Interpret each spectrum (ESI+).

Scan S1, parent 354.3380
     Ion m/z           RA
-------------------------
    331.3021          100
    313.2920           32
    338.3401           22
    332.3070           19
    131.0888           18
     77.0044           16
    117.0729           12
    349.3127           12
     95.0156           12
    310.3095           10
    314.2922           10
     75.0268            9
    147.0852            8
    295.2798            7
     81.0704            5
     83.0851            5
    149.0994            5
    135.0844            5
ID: Low-mass fragments fit 83.0851 C6H11+, 81.0704 C6H9+. Formula: undetermined. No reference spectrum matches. Elutes at 7.2 min.

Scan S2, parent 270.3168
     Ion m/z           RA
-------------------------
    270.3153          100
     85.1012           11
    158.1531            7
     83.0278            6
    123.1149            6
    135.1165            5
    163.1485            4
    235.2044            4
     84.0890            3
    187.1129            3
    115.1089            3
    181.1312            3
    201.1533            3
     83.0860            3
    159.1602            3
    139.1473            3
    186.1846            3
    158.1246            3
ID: Ion formula C18H40N+; adduct and structure open. A better scan would help confirm this. Elutes at 7.2 min.

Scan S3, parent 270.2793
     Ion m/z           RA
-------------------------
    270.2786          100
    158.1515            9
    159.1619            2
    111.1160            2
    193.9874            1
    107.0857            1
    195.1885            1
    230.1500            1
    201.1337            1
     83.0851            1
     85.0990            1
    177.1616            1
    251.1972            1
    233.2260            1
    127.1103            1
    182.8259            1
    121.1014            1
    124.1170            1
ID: Ion C17H36NO+, likely [M+H]+ of C17H35NO; structure open. Elutes at 7.2 min.

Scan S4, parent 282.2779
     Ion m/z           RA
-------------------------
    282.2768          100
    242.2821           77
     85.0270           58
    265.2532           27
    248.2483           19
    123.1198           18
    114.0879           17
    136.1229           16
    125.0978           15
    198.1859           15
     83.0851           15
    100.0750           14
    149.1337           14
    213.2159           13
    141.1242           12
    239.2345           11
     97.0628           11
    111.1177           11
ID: Ion formula C18H36NO+; adduct and structure open. A better scan would help confirm this. Elutes at 7.2 min.

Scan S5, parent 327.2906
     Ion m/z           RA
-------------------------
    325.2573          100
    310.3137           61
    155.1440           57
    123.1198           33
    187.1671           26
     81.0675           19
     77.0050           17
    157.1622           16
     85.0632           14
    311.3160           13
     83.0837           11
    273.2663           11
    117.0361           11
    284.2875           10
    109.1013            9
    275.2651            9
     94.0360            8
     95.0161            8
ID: Low-mass fragments fit 109.1013 C8H13+. Formula: undetermined. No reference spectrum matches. Elutes at 7.2 min.

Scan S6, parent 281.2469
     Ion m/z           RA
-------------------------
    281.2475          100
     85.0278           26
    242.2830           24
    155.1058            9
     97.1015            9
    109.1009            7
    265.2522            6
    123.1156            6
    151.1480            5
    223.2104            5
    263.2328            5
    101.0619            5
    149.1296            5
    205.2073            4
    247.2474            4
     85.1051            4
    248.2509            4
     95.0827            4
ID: Ion formula C18H33O2+; adduct and structure open. Elutes at 7.2 min.

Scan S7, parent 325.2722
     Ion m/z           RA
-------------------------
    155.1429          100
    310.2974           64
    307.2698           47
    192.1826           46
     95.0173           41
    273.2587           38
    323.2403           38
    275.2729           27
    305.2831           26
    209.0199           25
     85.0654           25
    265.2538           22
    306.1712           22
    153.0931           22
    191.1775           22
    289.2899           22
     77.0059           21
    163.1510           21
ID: Best ion formula, uncertain: C20H37O3+. A better scan would help confirm this. Elutes at 7.2 min.

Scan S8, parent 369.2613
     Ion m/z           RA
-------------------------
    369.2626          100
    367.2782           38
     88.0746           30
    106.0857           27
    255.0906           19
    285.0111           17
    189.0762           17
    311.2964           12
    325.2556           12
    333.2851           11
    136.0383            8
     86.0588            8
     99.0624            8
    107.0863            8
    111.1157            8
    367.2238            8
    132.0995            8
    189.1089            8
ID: Mass differences fit HCl to 333.2851. Low-mass fragments fit 111.1157 C8H15+, 106.0857 C4H12NO2+, 88.0746 C4H10NO+, 86.0588 C4H8NO+. Formula: undetermined. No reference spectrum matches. Elutes at 7.2 min.

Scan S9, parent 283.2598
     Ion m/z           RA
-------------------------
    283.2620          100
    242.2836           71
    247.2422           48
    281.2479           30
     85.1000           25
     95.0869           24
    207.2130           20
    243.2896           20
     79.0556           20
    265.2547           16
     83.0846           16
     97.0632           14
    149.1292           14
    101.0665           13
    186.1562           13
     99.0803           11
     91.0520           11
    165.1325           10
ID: Low-mass fragments fit 83.0846 C6H11+. Formula: undetermined. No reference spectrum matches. Elutes at 7.3 min.

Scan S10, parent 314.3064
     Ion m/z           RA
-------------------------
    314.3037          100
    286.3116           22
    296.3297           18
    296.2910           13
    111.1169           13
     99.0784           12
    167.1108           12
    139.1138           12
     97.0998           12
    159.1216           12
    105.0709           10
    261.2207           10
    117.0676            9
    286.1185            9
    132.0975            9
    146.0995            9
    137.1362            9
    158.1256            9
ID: Best ion formula, uncertain: C19H40NO2+. Elutes at 7.3 min.

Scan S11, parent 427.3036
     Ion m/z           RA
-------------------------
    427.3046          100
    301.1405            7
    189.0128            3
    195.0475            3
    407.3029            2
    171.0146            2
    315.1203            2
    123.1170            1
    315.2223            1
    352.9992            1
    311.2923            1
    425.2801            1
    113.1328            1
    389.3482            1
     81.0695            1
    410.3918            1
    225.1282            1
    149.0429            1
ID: Low-mass fragments fit 123.1170 C9H15+, 113.1328 C8H17+, 81.0695 C6H9+. Formula: undetermined. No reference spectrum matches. Elutes at 7.3 min.

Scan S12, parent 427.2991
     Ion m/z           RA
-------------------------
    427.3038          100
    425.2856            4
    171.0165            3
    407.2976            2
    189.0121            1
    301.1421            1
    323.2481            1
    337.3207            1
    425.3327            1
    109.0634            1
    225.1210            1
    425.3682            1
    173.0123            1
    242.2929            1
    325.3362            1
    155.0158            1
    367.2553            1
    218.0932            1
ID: Formula: undetermined. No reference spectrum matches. Elutes at 7.3 min.

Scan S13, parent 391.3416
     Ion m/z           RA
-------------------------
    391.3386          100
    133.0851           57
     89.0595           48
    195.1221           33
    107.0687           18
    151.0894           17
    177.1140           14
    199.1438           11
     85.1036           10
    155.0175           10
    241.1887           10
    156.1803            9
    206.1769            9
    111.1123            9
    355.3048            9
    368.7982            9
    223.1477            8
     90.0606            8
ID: Ion C22H47O5+, likely [M+H]+ of C22H46O5; structure open. Elutes at 7.3 min.

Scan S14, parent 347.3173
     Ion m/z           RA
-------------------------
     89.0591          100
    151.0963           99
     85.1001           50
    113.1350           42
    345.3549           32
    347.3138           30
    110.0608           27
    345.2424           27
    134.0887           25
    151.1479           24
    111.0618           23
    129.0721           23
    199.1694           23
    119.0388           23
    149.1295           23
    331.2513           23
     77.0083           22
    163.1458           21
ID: Best ion formula, uncertain: C20H43O4+. Some main peaks are unassigned, so the spectrum may be mixed. Elutes at 7.3 min.

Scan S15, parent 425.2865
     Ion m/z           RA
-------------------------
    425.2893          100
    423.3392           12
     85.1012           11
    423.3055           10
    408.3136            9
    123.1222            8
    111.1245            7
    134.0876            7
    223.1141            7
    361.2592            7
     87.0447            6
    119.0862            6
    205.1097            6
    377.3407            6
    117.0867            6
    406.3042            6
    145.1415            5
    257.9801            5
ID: Best ion formula, uncertain: C22H42NaO6+. A better scan would help confirm this. Elutes at 7.3 min.

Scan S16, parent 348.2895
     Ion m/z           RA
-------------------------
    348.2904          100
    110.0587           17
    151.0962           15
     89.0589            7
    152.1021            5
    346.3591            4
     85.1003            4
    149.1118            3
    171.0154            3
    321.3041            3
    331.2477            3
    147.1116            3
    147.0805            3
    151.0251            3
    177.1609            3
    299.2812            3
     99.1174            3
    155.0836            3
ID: Best ion formula, uncertain: C22H38NO2+. Elutes at 7.4 min.

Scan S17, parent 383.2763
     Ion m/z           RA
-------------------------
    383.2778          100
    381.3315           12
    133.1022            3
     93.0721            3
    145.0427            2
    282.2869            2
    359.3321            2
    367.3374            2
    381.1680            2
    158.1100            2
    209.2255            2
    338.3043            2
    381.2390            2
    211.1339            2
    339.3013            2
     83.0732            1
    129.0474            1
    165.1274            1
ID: Best ion formula, uncertain: C22H39O5+. A better scan would help confirm this. Elutes at 7.4 min.

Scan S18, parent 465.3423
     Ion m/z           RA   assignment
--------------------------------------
    117.0907          100   C6H13O2+
     99.0800           49    C6H11O+
    175.1326           40   C9H19O3+
    157.1211           37   C9H17O2+
    115.0764           23
    233.1718           19
    239.1469           11  C10H23O6+
    101.0954           11    C6H13O+
    118.0930           11
    349.2644            8
    463.3435            7
    100.0854            7
    155.1024            5
     89.0602            5    C4H9O2+
    137.1317            5    C10H17+
    291.1877            5
    291.2189            5
    298.2067            4
ID: Ion C24H49O8+, likely [M+H]+ of C24H48O8; structure open. Confidence 0.72. Elutes at 7.4 min.
Possible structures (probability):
- PPG (8), CC(O)COC(C)COC(C)COC(C)COC(C)COC(C)COC(C)COC(C)CO as [M+H-H2O]+ (16%)
- 1,5,9,13,17,21,25,29-octaoxacyclodotriacontane, C1COCCCOCCCOCCCOCCCOCCCOCCCOCCCOC1 as [M+H]+ (4%)
- not listed (80%)

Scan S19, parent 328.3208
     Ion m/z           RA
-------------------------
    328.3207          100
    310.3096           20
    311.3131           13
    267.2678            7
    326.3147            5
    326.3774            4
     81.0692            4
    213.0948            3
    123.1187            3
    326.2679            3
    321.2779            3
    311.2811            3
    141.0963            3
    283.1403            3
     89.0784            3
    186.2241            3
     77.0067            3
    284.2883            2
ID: Ion formula C20H42NO2+; adduct and structure open. Elutes at 7.4 min.

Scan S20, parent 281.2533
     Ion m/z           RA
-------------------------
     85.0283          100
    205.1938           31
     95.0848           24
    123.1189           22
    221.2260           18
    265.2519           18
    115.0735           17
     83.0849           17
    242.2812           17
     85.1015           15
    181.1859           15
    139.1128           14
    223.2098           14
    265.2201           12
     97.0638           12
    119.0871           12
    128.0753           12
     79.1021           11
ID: Formula: undetermined. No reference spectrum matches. Elutes at 7.5 min.

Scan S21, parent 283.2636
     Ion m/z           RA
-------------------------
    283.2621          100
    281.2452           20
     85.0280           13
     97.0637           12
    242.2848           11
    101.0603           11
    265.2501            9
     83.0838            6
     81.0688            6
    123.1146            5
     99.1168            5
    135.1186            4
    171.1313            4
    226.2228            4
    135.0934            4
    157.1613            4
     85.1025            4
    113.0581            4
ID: Ion formula C18H35O2+; adduct and structure open. Elutes at 7.5 min.

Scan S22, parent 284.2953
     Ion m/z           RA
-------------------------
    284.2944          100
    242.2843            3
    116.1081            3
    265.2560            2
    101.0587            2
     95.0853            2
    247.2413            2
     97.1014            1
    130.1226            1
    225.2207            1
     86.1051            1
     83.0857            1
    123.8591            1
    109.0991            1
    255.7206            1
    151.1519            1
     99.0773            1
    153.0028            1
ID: Best ion formula, uncertain: C18H38NO+. Elutes at 7.5 min.

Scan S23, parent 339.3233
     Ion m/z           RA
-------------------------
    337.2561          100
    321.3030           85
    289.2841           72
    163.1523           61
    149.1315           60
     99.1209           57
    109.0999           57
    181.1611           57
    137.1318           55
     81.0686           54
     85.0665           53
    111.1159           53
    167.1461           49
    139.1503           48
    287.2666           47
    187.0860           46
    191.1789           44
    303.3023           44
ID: Ion formula C22H43O2+; adduct and structure open. A better scan would help confirm this. Some main peaks are unassigned, so the spectrum may be mixed. Elutes at 7.5 min.

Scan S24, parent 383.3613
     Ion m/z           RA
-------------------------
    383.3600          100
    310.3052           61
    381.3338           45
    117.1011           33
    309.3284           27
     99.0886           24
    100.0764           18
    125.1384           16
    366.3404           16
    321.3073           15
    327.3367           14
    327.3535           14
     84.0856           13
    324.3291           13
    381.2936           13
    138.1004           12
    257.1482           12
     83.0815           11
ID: Low-mass fragments fit 117.1011 C5H13N2O+, 100.0764 C5H10NO+. Formula: undetermined. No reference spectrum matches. Elutes at 7.5 min.

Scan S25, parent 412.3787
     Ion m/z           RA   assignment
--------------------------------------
    156.1381          100   C9H18NO+
    394.3696           38 C25H48NO2+ loss of H2O
    412.3773           35 C25H50NO3+ (precursor)
    395.3683           16
    410.4784            9
    157.1439            9
    366.3722            6 C24H48NO+ loss of CH2O2
    174.1525            6
    352.0617            5
    396.3776            5
    357.2659            4
    121.1014            4     C9H13+
    372.3301            4
    390.3445            4
    109.1040            4
    175.1501            4
    396.3149            4
    397.3099            3
ID: A weak lead: Cer 25:1;O2, C25H49NO3, [M+H]+. Confidence 0.58. Elutes at 7.5 min.

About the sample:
Instrument: maXis
Study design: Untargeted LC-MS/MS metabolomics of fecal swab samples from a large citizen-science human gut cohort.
Run type: blank
Title: AmericanGut3K dataset
